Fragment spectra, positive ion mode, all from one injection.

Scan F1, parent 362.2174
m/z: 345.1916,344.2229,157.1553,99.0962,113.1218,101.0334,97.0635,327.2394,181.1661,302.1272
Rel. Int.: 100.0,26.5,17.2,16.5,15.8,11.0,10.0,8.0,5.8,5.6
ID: Neutral losses: NH3 to 345.1916. Likely formula C17H28O7 ([M+NH4]+, ion C17H32NO7+). This scan alone may not settle the call. RT = 25 s

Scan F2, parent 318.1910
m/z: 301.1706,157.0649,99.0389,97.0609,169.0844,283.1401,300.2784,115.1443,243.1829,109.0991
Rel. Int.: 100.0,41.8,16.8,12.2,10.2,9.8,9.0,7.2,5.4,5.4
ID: Ion formula C15H28NO6+; adduct and structure open. This scan alone may not settle the call. Much of the strong signal is not assigned to this ion. RT = 25 s

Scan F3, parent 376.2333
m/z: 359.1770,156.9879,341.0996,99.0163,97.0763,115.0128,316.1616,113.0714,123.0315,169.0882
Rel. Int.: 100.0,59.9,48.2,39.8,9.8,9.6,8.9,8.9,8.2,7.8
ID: By mass alone: 113.0714 C5H9N2O+, 97.0763 C5H9N2+. RT = 30 s

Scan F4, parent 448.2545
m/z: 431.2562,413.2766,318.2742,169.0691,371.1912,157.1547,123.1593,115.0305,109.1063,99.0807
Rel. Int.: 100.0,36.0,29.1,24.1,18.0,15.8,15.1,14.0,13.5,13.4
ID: By mass alone: 99.0807 C6H11O+. RT = 32 s

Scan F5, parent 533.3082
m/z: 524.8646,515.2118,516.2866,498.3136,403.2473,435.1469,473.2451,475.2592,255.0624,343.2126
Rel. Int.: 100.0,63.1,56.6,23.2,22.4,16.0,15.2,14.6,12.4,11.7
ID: Tentative composition C28H46NaO8+. This scan alone may not settle the call. RT = 42 s

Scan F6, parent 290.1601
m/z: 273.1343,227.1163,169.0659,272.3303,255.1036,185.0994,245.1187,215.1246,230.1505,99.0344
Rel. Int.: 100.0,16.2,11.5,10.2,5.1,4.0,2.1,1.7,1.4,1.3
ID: Neutral losses: NH3 to 273.1343. Likely formula C13H20O6 ([M+NH4]+, ion C13H24NO6+). This scan alone may not settle the call. RT = 43 s.
Candidates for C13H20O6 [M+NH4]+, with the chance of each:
6,8-dioxotridecanedioic acid, O=C(O)CCCCC(=O)CC(=O)CCCCC(=O)O: 0.04
CCC1CC(=O)OC(C)CC(=O)OC(C)CC(=O)O1: 0.03
CC(C)(CC(=O)CC(=O)CC(C)(C)C(=O)O)C(=O)O (in silico): 0.03
something else: 0.90

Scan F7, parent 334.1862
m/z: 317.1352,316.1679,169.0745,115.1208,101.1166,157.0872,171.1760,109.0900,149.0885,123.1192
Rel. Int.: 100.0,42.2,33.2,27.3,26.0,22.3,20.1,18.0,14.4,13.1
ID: Tentative composition C15H28NO7+. This scan alone may not settle the call. RT = 46 s

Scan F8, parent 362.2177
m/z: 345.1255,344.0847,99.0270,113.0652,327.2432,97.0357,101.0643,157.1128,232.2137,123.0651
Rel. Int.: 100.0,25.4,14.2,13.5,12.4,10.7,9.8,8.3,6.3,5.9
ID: Ion formula C17H32NO7+; adduct and structure open. This scan alone may not settle the call. Much of the strong signal is not assigned to this ion. RT = 46 s

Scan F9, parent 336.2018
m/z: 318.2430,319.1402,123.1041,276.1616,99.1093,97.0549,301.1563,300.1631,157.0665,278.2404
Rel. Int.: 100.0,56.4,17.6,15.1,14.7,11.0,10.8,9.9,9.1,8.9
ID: Tentative composition C15H30NO7+. Another ion of the same compound would help confirm this. RT = 50 s

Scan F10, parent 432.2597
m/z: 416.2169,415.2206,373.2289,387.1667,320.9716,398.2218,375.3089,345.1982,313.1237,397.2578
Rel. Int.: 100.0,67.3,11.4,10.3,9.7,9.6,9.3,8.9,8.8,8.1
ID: Tentative composition C21H38NO8+. This scan alone may not settle the call. Much of the strong signal is not assigned to this ion. RT = 55 s

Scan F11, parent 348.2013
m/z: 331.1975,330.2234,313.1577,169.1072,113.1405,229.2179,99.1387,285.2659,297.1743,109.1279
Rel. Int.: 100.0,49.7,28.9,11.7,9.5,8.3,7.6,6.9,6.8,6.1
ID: Tentative composition C16H30NO7+. This scan alone may not settle the call. RT = 56 s

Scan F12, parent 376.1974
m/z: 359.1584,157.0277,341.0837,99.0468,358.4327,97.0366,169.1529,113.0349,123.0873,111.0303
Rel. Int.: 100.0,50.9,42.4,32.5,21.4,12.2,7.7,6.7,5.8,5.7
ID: Tentative composition C17H30NO8+. This scan alone may not settle the call. RT = 64 s

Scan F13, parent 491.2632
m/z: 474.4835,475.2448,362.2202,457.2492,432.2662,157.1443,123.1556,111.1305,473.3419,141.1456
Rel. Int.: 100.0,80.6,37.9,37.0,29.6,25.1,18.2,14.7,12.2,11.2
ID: Neutral losses: C5H7NO3 to 362.2202. By mass alone: 157.1443 C7H17N4+. RT = 68 s

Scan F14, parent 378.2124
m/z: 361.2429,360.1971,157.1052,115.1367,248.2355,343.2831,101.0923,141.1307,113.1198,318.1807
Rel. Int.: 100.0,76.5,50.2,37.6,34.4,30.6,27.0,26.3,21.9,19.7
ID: Tentative composition C17H32NO8+. This scan alone may not settle the call. RT = 71 s

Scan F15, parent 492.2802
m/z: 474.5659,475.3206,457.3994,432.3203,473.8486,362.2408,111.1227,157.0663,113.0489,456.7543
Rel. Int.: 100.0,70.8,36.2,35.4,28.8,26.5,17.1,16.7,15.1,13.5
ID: Ion formula C23H42NO10+; adduct and structure open. This scan alone may not settle the call. RT = 77 s

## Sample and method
Instrument: LTQ Velos ETD
Study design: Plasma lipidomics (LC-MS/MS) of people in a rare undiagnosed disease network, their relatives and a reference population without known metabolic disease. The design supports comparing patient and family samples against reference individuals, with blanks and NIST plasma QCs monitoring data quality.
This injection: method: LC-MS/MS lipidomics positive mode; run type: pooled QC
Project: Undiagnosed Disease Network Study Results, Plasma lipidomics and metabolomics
